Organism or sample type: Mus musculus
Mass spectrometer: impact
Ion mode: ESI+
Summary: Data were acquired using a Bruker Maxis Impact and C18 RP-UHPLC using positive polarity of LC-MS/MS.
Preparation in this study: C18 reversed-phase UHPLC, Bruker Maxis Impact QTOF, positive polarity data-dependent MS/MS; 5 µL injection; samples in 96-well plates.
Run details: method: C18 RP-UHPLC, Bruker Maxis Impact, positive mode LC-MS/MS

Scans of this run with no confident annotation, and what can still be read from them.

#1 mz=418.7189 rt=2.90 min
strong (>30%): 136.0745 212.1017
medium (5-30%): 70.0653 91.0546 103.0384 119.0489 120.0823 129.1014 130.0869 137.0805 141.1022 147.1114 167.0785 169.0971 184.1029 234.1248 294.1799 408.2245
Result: Fragments with one fitting formula: 147.1114 C6H15N2O2+, 141.1022 C7H13N2O+, 130.0869 C6H12NO2+, 103.0384 C4H7O3+, 91.0546 C7H7+, 70.0653 C4H8N+. No formula scored well. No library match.

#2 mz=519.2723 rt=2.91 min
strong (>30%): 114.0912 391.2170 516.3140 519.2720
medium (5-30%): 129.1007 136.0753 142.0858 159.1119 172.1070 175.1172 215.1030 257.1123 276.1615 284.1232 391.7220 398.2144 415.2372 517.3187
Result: Fragments with one fitting formula: 172.1070 C7H14N3O2+. No formula scored well. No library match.

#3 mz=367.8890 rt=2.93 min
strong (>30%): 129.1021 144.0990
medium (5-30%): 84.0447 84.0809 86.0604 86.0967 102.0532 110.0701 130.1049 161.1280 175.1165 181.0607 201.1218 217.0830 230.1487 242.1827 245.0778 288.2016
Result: Fragments with one fitting formula: 129.1021 C6H13N2O+, 86.0967 C5H12N+, 86.0604 C4H8NO+, 84.0809 C5H10N+, 84.0447 C4H6NO+. Often a marker: 86.0967 (leucine or isoleucine immonium), 84.0809 (lysine or pipecolate immonium); isomers are possible. No formula scored well. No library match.

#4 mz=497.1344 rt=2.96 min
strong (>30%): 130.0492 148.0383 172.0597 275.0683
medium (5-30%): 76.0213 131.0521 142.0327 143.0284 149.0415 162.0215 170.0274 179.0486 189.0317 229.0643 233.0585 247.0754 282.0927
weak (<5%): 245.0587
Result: Ion C20H25N4O9S+, likely [M+H]+ of C20H24N4O9S; structure open. Estimated probability 0.81.
Fragment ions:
76.0213 C2H6NS+
130.0492 C5H8NO3+
142.0327 C6H8NOS+
148.0383 C8H6NO2+
162.0215 C5H8NO3S+
172.0597 C7H10NO4+
189.0317 C6H9N2O3S+
Candidates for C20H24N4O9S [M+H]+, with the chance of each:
CC(=O)NC(CCC(=O)NC(CSC(=O)c1ccccc1NC=O)C(=O)NCC(=O)O)C(=O)O (in silico) 0.10
something else 0.90

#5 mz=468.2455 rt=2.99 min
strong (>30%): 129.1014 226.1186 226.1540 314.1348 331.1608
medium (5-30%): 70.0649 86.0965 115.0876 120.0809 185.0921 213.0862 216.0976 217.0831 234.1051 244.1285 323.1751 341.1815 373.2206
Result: Best ion formula, uncertain: C21H34N5O7+. This spectrum alone may not be enough to confirm it. Estimated probability 0.77.
Fragment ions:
70.0649 C4H8N+
86.0965 C5H12N+
120.0809 C8H10N+
129.1014 C6H13N2O+
185.0921 C8H13N2O3+
213.0862 C9H13N2O4+
216.0976 C8H14N3O4+
217.0831 C11H11N3O2+•
226.1186 C10H16N3O3+
226.1540 C11H20N3O2+
244.1285 C10H18N3O4+
314.1348 C13H20N3O6+ loss of C8H14N2O
323.1751 C20H23N2O2+ loss of CH11N3O5
331.1608 C13H23N4O6+ loss of C8H11NO
341.1815 C15H25N4O5+ loss of C6H9NO2

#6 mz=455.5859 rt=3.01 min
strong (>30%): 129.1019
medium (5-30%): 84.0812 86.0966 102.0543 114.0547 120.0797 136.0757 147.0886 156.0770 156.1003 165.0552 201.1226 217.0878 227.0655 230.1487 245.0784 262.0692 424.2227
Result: Fragments with one fitting formula: 136.0757 C8H10NO+, 120.0797 C8H10N+, 114.0547 C5H8NO2+, 102.0543 C4H8NO2+, 86.0966 C5H12N+, 84.0812 C5H10N+. Often a marker: 136.0757 (tyrosine immonium), 120.0797 (phenylalanine immonium), 84.0812 (lysine or pipecolate immonium); isomers are possible. No formula scored well. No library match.

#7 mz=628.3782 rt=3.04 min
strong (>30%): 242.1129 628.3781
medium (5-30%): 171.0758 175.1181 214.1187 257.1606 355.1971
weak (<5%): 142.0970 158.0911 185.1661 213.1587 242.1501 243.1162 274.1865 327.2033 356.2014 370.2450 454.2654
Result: Ion C27H50N9O8+, likely [M+H]+ of C27H49N9O8; structure open. Estimated probability 0.81.
Fragment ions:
158.0911 C6H12N3O2+
171.0758 C7H11N2O3+
175.1181 C6H15N4O2+
213.1587 C11H21N2O2+
214.1187 C9H16N3O3+
242.1501 C11H20N3O3+
257.1606 C11H21N4O3+
274.1865 C11H24N5O3+
355.1971 C16H27N4O5+
370.2450 C17H32N5O4+
628.3781 C27H50N9O8+ (precursor)

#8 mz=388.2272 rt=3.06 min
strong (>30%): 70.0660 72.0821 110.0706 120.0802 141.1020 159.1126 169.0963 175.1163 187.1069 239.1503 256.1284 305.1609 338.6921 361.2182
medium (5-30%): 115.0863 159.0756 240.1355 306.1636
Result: Fragments with one fitting formula: 159.0756 C6H11N2O3+, 120.0802 C8H10N+, 115.0863 C5H11N2O+, 110.0706 C5H8N3+, 70.0660 C4H8N+. Often a marker: 120.0802 (phenylalanine immonium), 110.0706 (histidine immonium), 70.0660 (proline immonium); isomers are possible. No formula scored well. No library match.

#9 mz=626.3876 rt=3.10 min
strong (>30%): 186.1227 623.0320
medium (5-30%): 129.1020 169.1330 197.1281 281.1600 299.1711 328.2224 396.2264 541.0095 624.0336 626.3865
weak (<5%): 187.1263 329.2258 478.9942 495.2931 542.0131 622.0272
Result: Ion C29H52N7O8+, likely [M+H]+ of C29H51N7O8; structure open. Some main peaks are unassigned, so the spectrum may be mixed.

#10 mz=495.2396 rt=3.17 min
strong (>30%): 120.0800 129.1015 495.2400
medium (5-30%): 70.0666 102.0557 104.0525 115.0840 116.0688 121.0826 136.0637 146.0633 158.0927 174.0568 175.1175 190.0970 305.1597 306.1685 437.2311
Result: Ion C22H35N6O5S+, likely [M+H]+ of C22H34N6O5S; structure open. Estimated probability 0.78.
Fragment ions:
102.0557 C4H8NO2+
104.0525 C4H10NS+
120.0800 C8H10N+
129.1015 C6H13N2O+
146.0633 C6H12NOS+
158.0927 C6H12N3O2+
175.1175 C6H15N4O2+
190.0970 C10H12N3O+
305.1597 C15H21N4O3+ loss of C7H14N2O2S
306.1685 C17H24NO4+ loss of C5H11N5OS
437.2311 C20H33N6O3S+ loss of C2H2O2
495.2400 C22H35N6O5S+ (precursor)
Candidates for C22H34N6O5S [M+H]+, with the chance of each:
CSCCC(NC(C)=O)C(=O)NC(Cc1ccccc1)C(=O)NC(CCCNC(=N)N)C(=O)O (in silico) 0.12
something else 0.88

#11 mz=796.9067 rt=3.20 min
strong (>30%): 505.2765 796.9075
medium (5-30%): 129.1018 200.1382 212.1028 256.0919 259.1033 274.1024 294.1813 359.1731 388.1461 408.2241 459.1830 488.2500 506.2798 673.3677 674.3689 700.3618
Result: No formula scored well. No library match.

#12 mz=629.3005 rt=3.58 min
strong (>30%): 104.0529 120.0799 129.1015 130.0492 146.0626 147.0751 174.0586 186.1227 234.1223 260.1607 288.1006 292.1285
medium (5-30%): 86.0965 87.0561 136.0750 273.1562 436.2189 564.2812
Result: Fragments with one fitting formula: 147.0751 C5H11N2O3+, 130.0492 C5H8NO3+, 120.0799 C8H10N+, 86.0965 C5H12N+. Often a marker: 120.0799 (phenylalanine immonium), 86.0965 (leucine or isoleucine immonium); isomers are possible. No formula scored well. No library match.

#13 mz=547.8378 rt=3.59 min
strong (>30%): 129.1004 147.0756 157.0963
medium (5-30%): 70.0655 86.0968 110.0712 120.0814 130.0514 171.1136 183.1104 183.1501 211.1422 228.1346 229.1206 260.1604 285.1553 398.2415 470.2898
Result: Fragments with one fitting formula: 147.0756 C5H11N2O3+, 120.0814 C8H10N+, 86.0968 C5H12N+, 70.0655 C4H8N+. No formula scored well. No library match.

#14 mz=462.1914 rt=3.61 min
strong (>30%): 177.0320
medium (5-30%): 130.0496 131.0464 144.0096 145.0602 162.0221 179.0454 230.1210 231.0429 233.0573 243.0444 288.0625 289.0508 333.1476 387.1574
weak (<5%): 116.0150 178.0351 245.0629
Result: Ion C19H32N3O8S+, likely [M+H]+ of C19H31N3O8S; structure open. Estimated probability 0.85.
Fragment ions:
130.0496 C5H8NO3+
145.0602 C5H9N2O3+
162.0221 C5H8NO3S+
179.0454 C8H7N2O3+
230.1210 C11H20NO2S+
233.0573 C8H13N2O4S+
245.0629 C14H13O2S+
288.0625 C10H14N3O5S+ loss of C9H18O3
333.1476 C14H25N2O5S+ loss of C5H7NO3
387.1574 C17H27N2O6S+ loss of C2H5NO2

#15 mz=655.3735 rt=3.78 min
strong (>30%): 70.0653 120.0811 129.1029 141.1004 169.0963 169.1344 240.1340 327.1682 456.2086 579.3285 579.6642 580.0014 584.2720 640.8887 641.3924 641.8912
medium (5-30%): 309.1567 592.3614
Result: Fragments with one fitting formula: 129.1029 C6H13N2O+, 120.0811 C8H10N+, 70.0653 C4H8N+. Often a marker: 120.0811 (phenylalanine immonium), 70.0653 (proline immonium); isomers are possible. No formula scored well. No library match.

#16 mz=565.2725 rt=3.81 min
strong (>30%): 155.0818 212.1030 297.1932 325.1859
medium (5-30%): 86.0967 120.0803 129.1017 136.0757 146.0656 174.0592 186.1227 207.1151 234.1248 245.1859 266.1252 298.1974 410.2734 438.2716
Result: Fragments with one fitting formula: 136.0757 C8H10NO+, 120.0803 C8H10N+, 86.0967 C5H12N+. Often a marker: 86.0967 (leucine or isoleucine immonium); isomers are possible. No formula scored well. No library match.

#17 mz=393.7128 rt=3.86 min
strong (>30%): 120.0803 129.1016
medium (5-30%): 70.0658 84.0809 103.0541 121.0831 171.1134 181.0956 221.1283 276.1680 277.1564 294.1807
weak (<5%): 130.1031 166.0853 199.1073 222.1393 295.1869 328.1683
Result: Fragments with one fitting formula: 120.0803 C8H10N+, 103.0541 C8H7+, 84.0809 C5H10N+, 70.0658 C4H8N+. Often a marker: 120.0803 (phenylalanine immonium); isomers are possible. No formula scored well. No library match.

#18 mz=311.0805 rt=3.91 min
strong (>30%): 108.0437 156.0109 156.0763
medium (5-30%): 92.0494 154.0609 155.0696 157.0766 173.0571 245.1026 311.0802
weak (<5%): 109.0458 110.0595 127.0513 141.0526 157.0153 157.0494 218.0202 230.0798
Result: Likely Sulfadimethoxine, COc1cc(NS(=O)(=O)c2ccc(N)cc2)nc(OC)n1 (C12H14N4O4S, [M+H]+). Likely class: Benzene and substituted derivatives. Estimated probability 0.79.
Fragment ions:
92.0494 C6H6N+ (*c1ccc(N)cc1)
108.0437 C6H6NO+
154.0609 C6H8N3O2+ (*Nc1cc(OC)nc(OC)n1)
155.0696 C8H11O3+ loss of C4H4N4OS
156.0109 C6H6NO2S+ (*S(=O)(=O)c1ccc(N)cc1)
156.0763 C6H10N3O2+ (*Nc1cc(OC)nc(OC)n1)
157.0766 C10H9N2+ loss of C2H6N2O4S
245.1026 C12H13N4O2+ loss of H2O2S
311.0802 C12H15N4O4S+ (precursor)
Candidates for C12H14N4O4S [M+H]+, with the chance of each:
Sulfadimethoxine, COc1cc(NS(=O)(=O)c2ccc(N)cc2)nc(OC)n1 0.79
sulphamoprine, COc1cc(OC)nc(NS(=O)(=O)c2ccc(N)cc2)n1 0.09
Sulfadoxine, COc1ncnc(NS(=O)(=O)c2ccc(N)cc2)c1OC 0.05
something else 0.07

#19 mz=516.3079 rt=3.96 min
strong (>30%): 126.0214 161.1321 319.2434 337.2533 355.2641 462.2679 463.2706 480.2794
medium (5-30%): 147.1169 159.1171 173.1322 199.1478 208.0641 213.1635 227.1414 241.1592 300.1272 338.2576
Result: Fragments with one fitting formula: 173.1322 C13H17+, 161.1321 C12H17+, 159.1171 C12H15+, 147.1169 C11H15+. No formula scored well. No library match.

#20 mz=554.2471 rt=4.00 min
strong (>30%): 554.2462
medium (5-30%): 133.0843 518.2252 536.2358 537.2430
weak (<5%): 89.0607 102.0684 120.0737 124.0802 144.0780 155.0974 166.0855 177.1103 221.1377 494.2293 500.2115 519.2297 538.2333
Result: Losses from the precursor: H2O to 536.2358, 2 H2O to 518.2252, 3 H2O to 500.2115. Formula candidates: C27H35F3N3O6+ (score 0.11, explains 83%). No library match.

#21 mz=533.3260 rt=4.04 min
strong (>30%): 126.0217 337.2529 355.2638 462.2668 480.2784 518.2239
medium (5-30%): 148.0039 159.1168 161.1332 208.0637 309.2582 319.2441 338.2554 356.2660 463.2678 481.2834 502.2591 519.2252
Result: [M+NH4]+ of C26H45NO7S; probably taurohyocholic acid, CC(CCC(=O)NCCS(=O)(=O)O)C1CCC2C3C(O)C(O)C4CC(O)CCC4(C)C3CCC12C or a near isomer. Estimated probability 0.80.
Fragment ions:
126.0217 C2H8NO3S+
159.1168 C12H15+
208.0637 C7H14NO4S+
319.2441 C21H35S+
462.2668 C26H40NO4S+ loss of H9NO3
480.2784 C26H42NO5S+ loss of 2 H2O + NH3
Candidates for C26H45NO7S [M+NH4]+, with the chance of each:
taurohyocholic acid, CC(CCC(=O)NCCS(=O)(=O)O)C1CCC2C3C(O)C(O)C4CC(O)CCC4(C)C3CCC12C 0.18
CC(CCC(=O)NCCS(=O)(=O)O)C1CCC2C3(O)CCC4CC(O)CCC4(C)C3CC(O)C12C 0.06
something else 0.76

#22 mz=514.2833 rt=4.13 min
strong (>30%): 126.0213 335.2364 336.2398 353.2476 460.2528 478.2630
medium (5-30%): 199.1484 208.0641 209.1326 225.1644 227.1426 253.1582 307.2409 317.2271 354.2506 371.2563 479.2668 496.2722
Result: Likely 7-oxo-taurodeoxycholate, CC(CCC(=O)NCCS(=O)(=O)O)C1CCC2C3C(=O)CC4CC(O)CCC4(C)C3CC(O)C12C (C26H43NO7S, [M+H]+). Likely class: Steroids and steroid derivatives. Estimated probability 0.70.
Fragment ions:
126.0213 C2H8NO3S+
199.1484 C15H19+
208.0641 C7H14NO4S+ (*C(C)CCC(=O)NCCS(=O)(=O)O)
209.1326 C16H17+
225.1644 C17H21+
227.1426 C16H19O+
253.1582 C18H21O+
307.2409 C23H31+
335.2364 C24H31O+ loss of C2H13NO6S
371.2563 C24H35O3+ loss of C2H9NO4S
460.2528 C26H38NO4S+ loss of 3 H2O
478.2630 C26H40NO5S+ loss of 2 H2O
496.2722 C26H42NO6S+ loss of H2O
Candidates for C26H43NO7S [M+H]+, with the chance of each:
7-oxo-taurodeoxycholate, CC(CCC(=O)NCCS(=O)(=O)O)C1CCC2C3C(=O)CC4CC(O)CCC4(C)C3CC(O)C12C 0.70
something else 0.30

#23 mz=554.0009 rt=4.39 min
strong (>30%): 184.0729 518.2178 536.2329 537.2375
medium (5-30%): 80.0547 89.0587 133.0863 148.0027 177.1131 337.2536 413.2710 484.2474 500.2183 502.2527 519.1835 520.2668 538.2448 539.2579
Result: Fragments with one fitting formula: 133.0863 C6H13O3+, 89.0587 C4H9O2+. Often a marker: 133.0863 (polyethylene glycol unit), 89.0587 (polyethylene glycol unit); isomers are possible. No formula scored well. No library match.

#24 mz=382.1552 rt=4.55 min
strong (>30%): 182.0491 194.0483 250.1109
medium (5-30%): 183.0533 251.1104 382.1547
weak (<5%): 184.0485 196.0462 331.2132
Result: Likely CSc1nc(NCC=C(C)C)c2ncn(C3OC(CO)C(O)C3O)c2n1 (C16H23N5O4S, [M+H]+). Estimated probability 0.75.
Fragment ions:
182.0491 C6H8N5S+
250.1109 C11H16N5S+ (*n1cnc2c(NCC=C(C)C)nc(SC)nc21)
382.1547 C16H24N5O4S+ (precursor)
Candidates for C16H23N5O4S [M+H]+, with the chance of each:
CSc1nc(NCC=C(C)C)c2ncn(C3OC(CO)C(O)C3O)c2n1 0.75
something else 0.25

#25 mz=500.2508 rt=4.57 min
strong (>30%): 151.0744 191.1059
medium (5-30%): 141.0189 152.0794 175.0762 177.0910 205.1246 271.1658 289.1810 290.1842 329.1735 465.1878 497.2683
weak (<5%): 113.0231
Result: Composition C24H38NO10+; not identified further. This scan alone may not settle the call. Estimated probability 0.94.
Fragment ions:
113.0231 C5H5O3+
151.0744 C9H11O2+
177.0910 C11H13O2+
191.1059 C12H15O2+
289.1810 C21H23N+•
